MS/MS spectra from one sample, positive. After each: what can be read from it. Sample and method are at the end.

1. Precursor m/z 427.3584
- trace: 219.210, 95.085 [C7H11+], 135.118, 237.218, 121.100, 149.135, 205.125, 109.099, 377.302, 165.125, 201.162, 203.180 [C15H23+], 133.100, 219.173, 107.086 [C8H11+], 151.151, 247.209, 175.113 [C12H15O+], 147.117, 171.118 [C13H15+], 191.180 [C14H23+], 392.344
- minor: 409.346 [C29H45O+ (loss of H2O)], 391.340 [C29H43+ (loss of 2 H2O)], 410.349, 123.081 [C8H11O+], 205.158 [C14H21O+]
- dominant: 427.357 [precursor]
ID: C29H47O2+; most likely C29H46O2 as [M+H]+. No structure assigned. This scan alone may not settle the call. tR 655 s.

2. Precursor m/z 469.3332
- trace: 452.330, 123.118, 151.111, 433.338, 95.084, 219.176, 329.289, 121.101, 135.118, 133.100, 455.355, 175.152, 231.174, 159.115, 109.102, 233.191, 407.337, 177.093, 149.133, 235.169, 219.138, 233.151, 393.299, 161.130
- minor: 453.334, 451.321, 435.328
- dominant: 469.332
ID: The ion is C30H45O4+. This scan alone may not settle the call. tR 635 s.

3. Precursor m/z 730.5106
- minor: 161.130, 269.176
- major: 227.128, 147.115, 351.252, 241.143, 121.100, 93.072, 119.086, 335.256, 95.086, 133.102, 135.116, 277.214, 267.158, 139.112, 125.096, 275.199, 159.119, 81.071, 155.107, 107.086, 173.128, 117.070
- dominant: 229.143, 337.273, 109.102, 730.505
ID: Small ions: 119.086 C9H11+, 117.070 C9H9+, 109.102 C8H13+, 107.086 C8H11+, 95.086 C7H11+, 81.071 C6H9+. tR 649 s.

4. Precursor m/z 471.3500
- trace: 436.329, 161.097 [C11H13O+], 245.226 [C18H29+], 273.222, 329.249, 203.145, 175.148, 135.116, 133.100, 109.100, 121.100, 193.121, 320.230, 123.116, 425.343, 167.107, 161.131, 215.105
- minor: 454.340, 319.227 [C20H31O3+], 435.326 [C30H43O2+ (loss of 2 H2O)], 291.232 [C19H31O2+], 119.086 [C9H11+], 207.138 [C13H19O2+], 179.106 [C11H15O2+], 221.154 [C14H21O2+]
- major: 471.349 [precursor]
- dominant: 453.338 [C30H45O3+ (loss of H2O)]
ID: C30H47O4+; most likely C30H46O4 as [M+H]+. No structure assigned. tR 626 s.

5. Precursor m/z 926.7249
- trace: 203.180 [C15H23+], 109.101 [C8H13+], 473.381, 341.247, 259.169, 178.167, 327.234
- minor: 456.356, 472.379 [C30H50NO3+], 195.174 [C13H23O+], 438.345, 409.347 [C29H45O+], 189.164 [C14H21+]
- major: 437.342 [C30H45O2+], 177.164 [C13H21+]
- dominant: 455.353 [C30H47O3+]
ID: C60H96NO6+; most likely C30H46O3 as [2M+NH4]+. No structure assigned. Another ion of the same compound would help confirm this. tR 648 s.

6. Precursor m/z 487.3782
- trace: 207.137
- minor: 469.332, 109.101 [C8H13+], 121.101, 161.133, 325.287, 137.134 [C10H17+], 163.147, 147.116, 123.116, 133.101, 107.085 [C8H11+], 345.243 [C22H33O3+], 187.146, 95.085 [C7H11+], 201.163, 451.320, 470.334, 135.118, 215.182 [C16H23+], 159.116, 149.134, 435.325 [C30H43O2+ (loss of CH8O2)], 173.133 [C13H17+], 291.231
- major: 487.378 [precursor], 453.335
- dominant: 471.347 [C30H47O4+ (loss of CH4)]
ID: Tentative composition C31H51O4+. tR 633 s.

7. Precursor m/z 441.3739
- trace: 219.211 [C16H27+], 231.211 [C17H27+], 161.131, 175.147, 299.236 [C21H31O+], 201.162, 233.225, 424.365, 207.137, 219.174 [C15H23O+], 95.085, 191.178, 121.102
- minor: 423.360, 149.132, 147.116, 163.148, 191.143 [C13H19O+], 173.132 [C13H17+], 109.102 [C8H13+], 189.126, 135.117, 123.117, 107.085 [C8H11+], 159.117, 145.101 [C11H13+], 165.128 [C11H17O+]
- dominant: 441.373 [precursor]
ID: The ion is C30H49O2+. tR 633 s.

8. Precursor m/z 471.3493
- trace: 436.328, 163.148, 425.340, 407.330 [C29H43O+ (loss of CH2O2 + H2O)], 97.101 [C7H13+], 147.117, 193.122 [C12H17O2+]
- minor: 119.086 [C9H11+], 435.325 [C30H43O2+ (loss of 2 H2O)], 319.227 [C20H31O3+], 179.106, 291.230, 161.096 [C11H13O+], 207.138 [C13H19O2+], 221.152, 245.227 [C18H29+], 273.221 [C19H29O+], 121.100, 133.102, 135.116, 109.101 [C8H13+], 161.132, 123.116, 203.142, 95.086 [C7H11+]
- major: 471.347 [precursor], 454.339
- dominant: 453.336 [C30H45O3+ (loss of H2O)]
ID: C30H47O4+; most likely C30H46O4 as [M+H]+. No structure assigned. tR 625 s.

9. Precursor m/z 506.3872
- minor: 293.245, 95.086 [C7H11+], 319.265 [C21H35O2+], 325.287, 175.149, 472.351, 163.148, 149.133, 147.117, 187.148 [C14H19+], 161.133, 455.383, 137.135, 107.086 [C8H11+], 454.379, 201.165 [C15H21+], 437.378, 135.118, 121.102, 506.387 [precursor], 133.103, 313.251, 189.162, 119.087 [C9H11+]
- major: 109.101 [C8H13+], 453.335 [C30H45O3+ (loss of 2 H2O + NH3)]
- dominant: 471.349 [C30H47O4+ (loss of H2O + NH3)], 489.357 [C30H49O5+ (loss of NH3)]
ID: Tentative composition C30H52NO5+. tR 630 s.

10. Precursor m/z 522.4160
- minor: 203.180 [C15H23+], 439.356, 189.161, 453.377, 149.131
- major: 487.366, 109.101 [C8H13+], 175.148, 191.178, 471.384, 147.116, 161.133, 203.141, 121.101, 107.086 [C8H11+], 201.164 [C15H21+], 113.096 [C7H13O+], 163.148, 215.180 [C16H23+], 135.118, 123.115, 95.086 [C7H11+], 81.070 [C6H9+], 119.084, 233.190 [C16H25O+], 159.117, 173.131
- dominant: 505.389 [C31H53O5+ (loss of NH3)]
ID: Tentative composition C31H56NO5+. tR 624 s.
Ranked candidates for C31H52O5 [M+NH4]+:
  COC(=O)C12CCC(C)(C)CC1C1C(O)CC3C4(C)CCC(O)C(C)(C)C4CCC3(C)C1(C)CC2O: 0.16
  C=C(C)C1CCC2(C)C(CC(O)C3C(C4(C)CCC(C(C)(C)O)O4)CCC32C)C1(C)CCC(=O)OC: 0.03
  not listed: 0.81

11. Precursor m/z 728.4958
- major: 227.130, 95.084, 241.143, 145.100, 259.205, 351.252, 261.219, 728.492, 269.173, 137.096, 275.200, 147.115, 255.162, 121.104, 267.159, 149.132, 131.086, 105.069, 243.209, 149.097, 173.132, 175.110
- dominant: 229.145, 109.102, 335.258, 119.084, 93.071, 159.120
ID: Small ions: 131.086 C10H11+, 109.102 C8H13+, 93.071 C7H9+. tR 632 s.

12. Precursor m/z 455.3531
- trace: 419.333 [C30H43O+ (loss of 2 H2O)], 161.132, 438.352 [C30H46O2+•], 397.313 [C27H41O2+ (loss of C3H6O)], 297.259 [C22H33+], 119.085, 436.331, 109.101 [C8H13+], 149.132, 421.349, 203.177, 123.080 [C8H11O+], 135.116, 421.367, 187.146, 133.102, 123.116, 121.066 [C8H9O+], 179.106, 161.097 [C11H13O+], 189.162, 147.116, 439.346, 121.101, 191.180 [C14H23+], 120.089
- minor: 437.343 [C30H45O2+ (loss of H2O)]
- dominant: 455.352 [precursor]
ID: C30H47O3+; most likely C30H46O3 as [M+H]+. No structure assigned. tR 625 s.

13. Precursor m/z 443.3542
- minor: 426.382, 193.086 [C11H13O3+], 123.117, 137.133 [C10H17+], 205.195 [C15H25+], 221.191 [C15H25O+], 149.132, 165.056 [C9H9O3+], 161.131, 287.272, 135.117, 165.091 [C10H13O2+], 121.102, 175.147, 395.368
- major: 235.205 [C16H27O+], 139.075, 109.101 [C8H13+], 305.283 [C21H37O+], 203.179 [C15H23+], 163.148, 413.378, 177.163 [C13H21+], 95.086 [C7H11+]
- dominant: 425.378, 191.179, 443.354 [precursor], 217.195 [C16H25+]
ID: Tentative composition C29H47O3+. tR 631 s.

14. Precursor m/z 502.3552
- minor: 109.101 [C8H13+], 123.118, 207.103 [C12H15O3+], 341.211 [C22H29O3+], 147.115, 121.101, 135.118, 486.341, 133.101, 95.085 [C7H11+], 305.245, 163.113 [C11H15O+], 337.250, 159.116, 163.147, 229.198, 119.087 [C9H11+], 449.343, 165.090
- major: 451.323, 467.347, 221.118 [C13H17O3+], 502.357 [precursor], 467.316 [C30H43O4+ (loss of H2O + NH3)], 413.302, 161.132
- dominant: 485.330 [C30H45O5+ (loss of NH3)], 233.117 [C14H17O3+]
ID: Tentative composition C30H48NO5+. tR 640 s.

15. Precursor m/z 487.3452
- minor: 451.322 [C30H43O3+ (loss of 2 H2O)], 291.232 [C19H31O2+], 439.357, 452.333 [C30H44O3+•], 179.107 [C11H15O2+], 207.139 [C13H19O2+], 249.147, 95.084, 207.102 [C12H15O3+], 165.092 [C10H13O2+], 123.079, 423.325 [C29H43O2+ (loss of CH2O2 + H2O)], 137.094, 121.102, 123.117, 137.059, 273.222 [C19H29O+], 221.155 [C14H21O2+], 109.100, 441.336 [C29H45O3+ (loss of CH2O2)], 343.226 [C22H31O3+], 133.102
- major: 387.289 [C25H39O3+], 453.335, 470.336, 471.348
- dominant: 487.344 [precursor], 469.331 [C30H45O4+ (loss of H2O)]
ID: Tentative composition C30H47O5+. tR 662 s.

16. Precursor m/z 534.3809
- minor: 499.346 [C31H47O5+ (loss of H2O + NH3)], 121.100, 163.116, 499.362, 95.087 [C7H11+], 149.133, 273.219, 145.103, 107.085 [C8H11+], 157.122 [C9H17O2+], 481.333 [C31H45O4+ (loss of 2 H2O + NH3)], 149.097 [C10H13O+], 175.149, 167.108 [C10H15O2+], 517.349, 133.100, 135.116, 313.270, 181.123 [C11H17O2+], 303.230, 109.101 [C8H13+], 229.138, 97.100, 191.144 [C13H19O+]
- major: 534.382 [precursor], 123.117
- dominant: 139.112 [C9H15O+], 333.243 [C21H33O3+]
ID: C31H52NO6+; most likely C31H48O6 as [M+NH4]+. No structure assigned. tR 642 s.

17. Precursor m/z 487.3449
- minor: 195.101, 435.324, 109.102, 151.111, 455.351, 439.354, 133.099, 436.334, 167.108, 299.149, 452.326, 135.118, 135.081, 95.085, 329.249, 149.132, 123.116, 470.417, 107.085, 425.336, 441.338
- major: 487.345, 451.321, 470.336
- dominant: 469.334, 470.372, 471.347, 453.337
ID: Tentative composition C30H47O5+. tR 647 s.

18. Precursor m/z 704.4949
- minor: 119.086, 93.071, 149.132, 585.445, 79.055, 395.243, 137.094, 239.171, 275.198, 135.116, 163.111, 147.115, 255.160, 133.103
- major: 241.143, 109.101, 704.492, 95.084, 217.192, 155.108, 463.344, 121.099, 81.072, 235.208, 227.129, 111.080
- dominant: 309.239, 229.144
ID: Small ions: 119.086 C9H11+, 109.101 C8H13+, 93.071 C7H9+, 79.055 C6H7+. tR 623 s.

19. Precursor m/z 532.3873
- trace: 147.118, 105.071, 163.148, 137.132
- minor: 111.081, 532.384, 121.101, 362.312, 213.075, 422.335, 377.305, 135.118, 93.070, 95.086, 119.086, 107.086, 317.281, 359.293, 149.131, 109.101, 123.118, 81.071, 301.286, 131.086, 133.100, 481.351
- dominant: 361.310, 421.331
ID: C28H54NO8+; most likely C28H50O8 as [M+NH4]+. No structure assigned. tR 662 s.

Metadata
Source given for the study: eudicotyledons
Acquired on: Maxis II q-TOF
Study design: Untargeted LC-MS/MS profiling of various Euphorbia species and plant parts (stems, trunks, pools) with QC and solvent blank runs. The design compares species, with no intervention.
Preparation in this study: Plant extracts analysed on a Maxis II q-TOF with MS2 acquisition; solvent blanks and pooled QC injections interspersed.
Project: Various plant parts
Repository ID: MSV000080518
